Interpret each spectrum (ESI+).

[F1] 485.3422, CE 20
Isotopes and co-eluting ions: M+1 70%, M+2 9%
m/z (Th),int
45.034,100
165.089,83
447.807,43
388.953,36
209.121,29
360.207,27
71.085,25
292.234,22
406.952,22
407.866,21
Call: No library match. No confident formula. Low-mass fragments fit 71.085 C5H11+, 45.034 C2H5O+. Retention time: 25.6 min.

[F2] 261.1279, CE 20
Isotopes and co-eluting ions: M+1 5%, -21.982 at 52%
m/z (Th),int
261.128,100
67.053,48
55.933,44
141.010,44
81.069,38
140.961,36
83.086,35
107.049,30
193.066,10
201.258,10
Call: [M+Na]+ of C10H22O6; best candidate, uncertain: pentaethylene glycol, OCCOCCOCCOCCOCCO. Another ion of the same compound would help confirm this. Estimated probability 0.56. Retention time: 25.5 min.

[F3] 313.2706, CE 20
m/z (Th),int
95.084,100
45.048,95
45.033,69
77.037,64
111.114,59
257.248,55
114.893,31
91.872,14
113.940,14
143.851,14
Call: Ion formula probably C19H37O3+. Retention time: 25.5 min.

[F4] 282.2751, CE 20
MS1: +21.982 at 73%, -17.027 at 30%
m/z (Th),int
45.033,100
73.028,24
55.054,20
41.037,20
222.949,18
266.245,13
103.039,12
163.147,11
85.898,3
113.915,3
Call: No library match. No confident formula. Low-mass fragments fit 73.028 C3H5O2+, 55.054 C4H7+, 45.033 C2H5O+. Retention time: 25.6 min.

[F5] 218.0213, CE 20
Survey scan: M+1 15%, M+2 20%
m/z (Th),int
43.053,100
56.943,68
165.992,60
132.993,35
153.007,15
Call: Likely inorganic or metal-containing ion. This scan alone may not settle the call. Estimated probability 0.78. Retention time: 25.5 min.

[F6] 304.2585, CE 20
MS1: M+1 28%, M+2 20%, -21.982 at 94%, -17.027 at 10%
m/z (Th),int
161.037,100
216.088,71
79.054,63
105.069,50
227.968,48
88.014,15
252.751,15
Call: Ion formula probably C18H35NNaO+. Another ion of the same compound would help confirm this. Retention time: 25.6 min.

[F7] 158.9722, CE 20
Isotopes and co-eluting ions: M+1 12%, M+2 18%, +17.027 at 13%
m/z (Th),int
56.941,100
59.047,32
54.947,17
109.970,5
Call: Likely inorganic or metal-containing ion. Estimated probability 0.80. Retention time: 25.6 min.

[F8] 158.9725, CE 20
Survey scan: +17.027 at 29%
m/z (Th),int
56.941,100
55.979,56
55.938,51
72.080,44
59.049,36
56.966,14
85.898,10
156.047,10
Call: Likely inorganic or metal-containing ion. This scan alone may not settle the call. Estimated probability 0.78. Retention time: 25.6 min.

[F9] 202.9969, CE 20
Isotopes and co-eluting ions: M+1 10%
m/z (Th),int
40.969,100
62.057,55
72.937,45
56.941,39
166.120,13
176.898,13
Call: Likely inorganic or metal-containing ion. Estimated probability 0.80. Retention time: 25.6 min.

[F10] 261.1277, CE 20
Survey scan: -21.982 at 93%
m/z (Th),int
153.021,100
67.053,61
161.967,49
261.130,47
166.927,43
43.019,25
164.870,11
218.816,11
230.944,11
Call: Ion formula probably C10H22NaO6+. Another ion of the same compound would help confirm this. Much of the strong signal is not assigned to this ion. Retention time: 25.6 min.

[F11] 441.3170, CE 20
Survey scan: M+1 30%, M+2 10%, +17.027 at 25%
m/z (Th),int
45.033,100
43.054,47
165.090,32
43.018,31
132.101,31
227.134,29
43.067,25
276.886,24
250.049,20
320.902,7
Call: Ion formula probably C25H45O6+. This scan alone may not settle the call. Estimated probability 0.73. Retention time: 25.5 min.
Structure candidates for C25H44O6 [M+H]+, most likely first: CCCCCCCCCc1ccc(OCCOCCOCCOCCOCCO)cc1 0.29 | CCCCCCCCCc1ccccc1OCCOCCOCCOCCOCCO 0.04 | other 0.67

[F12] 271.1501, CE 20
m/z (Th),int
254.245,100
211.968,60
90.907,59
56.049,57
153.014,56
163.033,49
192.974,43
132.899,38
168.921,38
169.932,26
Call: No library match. No confident formula. Low-mass fragments fit 56.049 C3H6N+. The spectrum may be mixed. Retention time: 25.6 min.

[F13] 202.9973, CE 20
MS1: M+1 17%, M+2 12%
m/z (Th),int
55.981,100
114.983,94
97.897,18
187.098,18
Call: Likely inorganic or metal-containing ion. Estimated probability 0.65. Retention time: 25.5 min.

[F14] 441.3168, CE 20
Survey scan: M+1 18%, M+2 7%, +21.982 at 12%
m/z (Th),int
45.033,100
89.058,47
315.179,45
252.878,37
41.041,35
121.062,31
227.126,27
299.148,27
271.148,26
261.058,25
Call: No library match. No confident formula. Low-mass fragments fit 45.033 C2H5O+. Retention time: 25.6 min.

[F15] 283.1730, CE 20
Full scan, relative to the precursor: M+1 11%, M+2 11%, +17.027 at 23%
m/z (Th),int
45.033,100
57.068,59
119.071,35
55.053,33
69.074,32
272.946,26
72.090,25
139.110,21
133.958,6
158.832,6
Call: Ion formula probably C12H27O7+. This scan alone may not settle the call. Retention time: 25.5 min.

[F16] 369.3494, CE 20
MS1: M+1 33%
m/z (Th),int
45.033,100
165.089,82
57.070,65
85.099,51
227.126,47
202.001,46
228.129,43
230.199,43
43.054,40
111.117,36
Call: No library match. No confident formula. Low-mass fragments fit 57.070 C4H9+, 45.033 C2H5O+, 43.054 C3H7+. Retention time: 25.5 min.

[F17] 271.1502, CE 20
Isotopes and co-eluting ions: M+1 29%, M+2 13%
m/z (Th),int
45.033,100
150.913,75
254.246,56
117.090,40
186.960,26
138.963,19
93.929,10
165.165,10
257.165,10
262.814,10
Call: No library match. No confident formula. Low-mass fragments fit 117.090 C6H13O2+, 45.033 C2H5O+. Retention time: 25.5 min.

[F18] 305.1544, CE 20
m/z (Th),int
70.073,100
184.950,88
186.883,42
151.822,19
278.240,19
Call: Ion formula probably C12H26NaO7+. Another ion of the same compound would help confirm this. Much of the strong signal is not assigned to this ion. The spectrum may be mixed. Retention time: 25.6 min.

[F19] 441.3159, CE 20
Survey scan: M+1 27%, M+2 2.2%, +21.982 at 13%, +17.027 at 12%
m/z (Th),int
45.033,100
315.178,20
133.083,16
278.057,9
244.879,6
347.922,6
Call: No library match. Tentative formulas, best first: C25H45O6+ (score 0.29, explains 45%). Low-mass fragments fit 45.033 C2H5O+. Retention time: 25.6 min.

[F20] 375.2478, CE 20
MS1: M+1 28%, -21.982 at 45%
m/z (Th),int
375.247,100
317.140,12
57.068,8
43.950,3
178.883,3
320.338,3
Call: Ion formula probably C21H36NaO4+. Another ion of the same compound would help confirm this. Retention time: 25.6 min.

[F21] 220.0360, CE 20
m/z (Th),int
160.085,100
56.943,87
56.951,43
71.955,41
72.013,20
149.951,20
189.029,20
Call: Likely inorganic or metal-containing ion. This scan alone may not settle the call. Estimated probability 0.78. Retention time: 25.6 min.

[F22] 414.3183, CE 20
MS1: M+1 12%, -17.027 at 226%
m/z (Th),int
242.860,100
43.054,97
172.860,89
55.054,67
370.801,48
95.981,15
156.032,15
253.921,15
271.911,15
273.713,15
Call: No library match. No confident formula. Low-mass fragments fit 55.054 C4H7+, 43.054 C3H7+. Retention time: 25.6 min.

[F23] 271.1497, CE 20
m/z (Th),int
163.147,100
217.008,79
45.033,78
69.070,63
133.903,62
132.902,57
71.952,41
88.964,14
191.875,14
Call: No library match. No confident formula. Low-mass fragments fit 45.033 C2H5O+. Retention time: 25.6 min.

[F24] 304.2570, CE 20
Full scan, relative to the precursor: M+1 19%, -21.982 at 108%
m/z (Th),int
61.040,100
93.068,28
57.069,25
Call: Ion formula probably C18H35NNaO+. Another ion of the same compound would help confirm this. Retention time: 25.6 min.

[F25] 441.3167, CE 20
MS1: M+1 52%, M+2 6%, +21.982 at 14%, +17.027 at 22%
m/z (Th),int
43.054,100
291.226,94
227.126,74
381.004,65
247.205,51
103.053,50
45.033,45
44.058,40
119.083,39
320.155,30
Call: Ion formula probably C25H45O6+. This scan alone may not settle the call. Much of the strong signal is not assigned to this ion. Retention time: 25.5 min.

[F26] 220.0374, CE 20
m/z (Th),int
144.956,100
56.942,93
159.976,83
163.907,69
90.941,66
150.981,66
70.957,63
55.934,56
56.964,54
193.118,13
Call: Likely inorganic or metal-containing ion. Estimated probability 0.65. Retention time: 25.6 min.

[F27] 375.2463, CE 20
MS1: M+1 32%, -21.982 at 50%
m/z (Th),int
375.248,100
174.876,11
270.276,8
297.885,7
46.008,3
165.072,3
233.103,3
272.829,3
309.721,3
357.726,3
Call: Ion formula probably C21H36NaO4+. Another ion of the same compound would help confirm this. Retention time: 25.6 min.

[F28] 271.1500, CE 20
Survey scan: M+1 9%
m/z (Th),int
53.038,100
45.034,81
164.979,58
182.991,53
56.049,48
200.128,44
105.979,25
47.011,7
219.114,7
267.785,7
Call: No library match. No confident formula. Low-mass fragments fit 56.049 C3H6N+, 53.038 C4H5+. Retention time: 25.6 min.

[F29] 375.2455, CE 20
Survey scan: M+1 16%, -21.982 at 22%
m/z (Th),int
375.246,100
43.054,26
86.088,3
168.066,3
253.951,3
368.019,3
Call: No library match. Tentative formulas, best first: C18H35N2O6+ (score 0.31, explains 42%). Low-mass fragments fit 43.054 C3H7+. Retention time: 25.6 min.

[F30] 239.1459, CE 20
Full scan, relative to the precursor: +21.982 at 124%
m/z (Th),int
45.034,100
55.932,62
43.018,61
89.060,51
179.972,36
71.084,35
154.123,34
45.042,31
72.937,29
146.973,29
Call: Composition C10H23O6+; not identified further. This scan alone may not settle the call. Much of the strong signal is not assigned to this ion. Retention time: 25.6 min.

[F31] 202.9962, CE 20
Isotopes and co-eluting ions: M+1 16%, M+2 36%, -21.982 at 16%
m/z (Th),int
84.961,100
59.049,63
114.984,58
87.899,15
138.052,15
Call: Likely inorganic or metal-containing ion. Estimated probability 0.65. Retention time: 25.6 min.

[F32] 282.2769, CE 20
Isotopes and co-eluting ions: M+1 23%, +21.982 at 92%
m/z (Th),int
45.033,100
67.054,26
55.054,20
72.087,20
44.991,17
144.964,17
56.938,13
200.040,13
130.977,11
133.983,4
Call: Ion formula probably C18H36NO+. Estimated probability 0.71. Retention time: 25.6 min.

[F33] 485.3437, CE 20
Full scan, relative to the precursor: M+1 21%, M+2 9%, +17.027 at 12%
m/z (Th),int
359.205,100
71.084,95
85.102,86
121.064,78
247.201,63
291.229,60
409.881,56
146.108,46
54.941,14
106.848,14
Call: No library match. No confident formula. Low-mass fragments fit 121.064 C8H9O+, 71.084 C5H11+. Retention time: 25.6 min.

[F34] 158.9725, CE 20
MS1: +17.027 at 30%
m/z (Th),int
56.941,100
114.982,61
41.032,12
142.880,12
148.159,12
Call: Likely inorganic or metal-containing ion. Estimated probability 0.65. Retention time: 25.5 min.

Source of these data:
Organism: Homo sapiens
MS platform: Bruker TIMS tof MS
Extract: FASP residue (concentrate)
Material: urine
Run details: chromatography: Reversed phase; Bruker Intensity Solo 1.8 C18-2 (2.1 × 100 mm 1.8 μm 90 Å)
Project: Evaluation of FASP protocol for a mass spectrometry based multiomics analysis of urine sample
